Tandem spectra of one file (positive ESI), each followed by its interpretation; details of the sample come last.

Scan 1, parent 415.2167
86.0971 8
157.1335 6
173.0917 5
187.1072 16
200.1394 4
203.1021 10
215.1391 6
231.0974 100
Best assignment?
Low-mass fragments fit 173.0917 C7H13N2O3+, 157.1335 C8H17N2O+, 86.0971 C5H12N+. It comes off at 130 s.

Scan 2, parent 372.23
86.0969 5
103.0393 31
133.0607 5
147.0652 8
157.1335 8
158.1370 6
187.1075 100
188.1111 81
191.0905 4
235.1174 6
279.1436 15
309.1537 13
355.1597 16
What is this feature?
Low-mass fragments fit 157.1335 C8H17N2O+, 103.0393 C4H7O3+, 86.0969 C5H12N+. It comes off at 131 s.

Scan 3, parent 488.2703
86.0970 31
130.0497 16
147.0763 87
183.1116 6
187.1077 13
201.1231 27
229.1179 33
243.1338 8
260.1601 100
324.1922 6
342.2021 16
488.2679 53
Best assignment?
Low-mass fragments fit 147.0763 C5H11N2O3+, 130.0497 C5H8NO3+, 86.0970 C5H12N+. Commonly read as 86.0970 (leucine or isoleucine immonium), though other structures fit. It comes off at 134 s.

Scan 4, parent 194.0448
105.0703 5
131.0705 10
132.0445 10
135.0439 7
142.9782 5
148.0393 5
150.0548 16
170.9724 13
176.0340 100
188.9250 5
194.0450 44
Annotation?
Low-mass fragments fit 131.0705 C6H11O3+. It comes off at 134 s.

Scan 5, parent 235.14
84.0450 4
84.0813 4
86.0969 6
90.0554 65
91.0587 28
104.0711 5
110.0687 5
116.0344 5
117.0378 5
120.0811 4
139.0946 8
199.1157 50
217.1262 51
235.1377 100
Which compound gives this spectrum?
Low-mass fragments fit 116.0344 C4H6NO3+, 104.0711 C4H10NO2+, 90.0554 C3H8NO2+, 84.0450 C4H6NO+. It comes off at 135 s.

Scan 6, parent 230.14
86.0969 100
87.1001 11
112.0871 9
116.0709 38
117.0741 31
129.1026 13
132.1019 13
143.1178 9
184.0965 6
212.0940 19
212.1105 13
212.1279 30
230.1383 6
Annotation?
Low-mass fragments fit 132.1019 C6H14NO2+, 116.0709 C5H10NO2+, 86.0969 C5H12N+. Commonly read as 86.0969 (leucine or isoleucine immonium), though other structures fit. It comes off at 135 s.

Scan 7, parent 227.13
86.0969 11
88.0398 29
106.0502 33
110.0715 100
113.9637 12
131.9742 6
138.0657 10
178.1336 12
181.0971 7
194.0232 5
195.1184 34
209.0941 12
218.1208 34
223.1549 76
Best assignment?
Low-mass fragments fit 86.0969 C5H12N+. It comes off at 136 s.

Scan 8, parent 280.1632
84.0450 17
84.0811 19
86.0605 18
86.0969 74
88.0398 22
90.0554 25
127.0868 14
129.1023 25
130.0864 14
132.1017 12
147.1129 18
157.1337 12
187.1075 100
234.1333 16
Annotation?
Low-mass fragments fit 157.1337 C8H17N2O+, 147.1129 C6H15N2O2+, 132.1017 C6H14NO2+, 130.0864 C6H12NO2+, 129.1023 C6H13N2O+, 127.0868 C6H11N2O+, 90.0554 C3H8NO2+, 88.0398 C3H6NO2+, 86.0969 C5H12N+, 86.0605 C4H8NO+, 84.0811 C5H10N+, 84.0450 C4H6NO+. Commonly read as 86.0969 (leucine or isoleucine immonium), 84.0811 (lysine or pipecolate immonium), 84.0450 (glutamate or glutamine fragment), though other structures fit. It comes off at 137 s.

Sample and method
Organism or sample type: Homo sapiens
MS platform: Q Exactive
Method: Q Exactive
Material: feces
Project: AMG SeedGrant
Keywords: fecal, American gut, uk gut
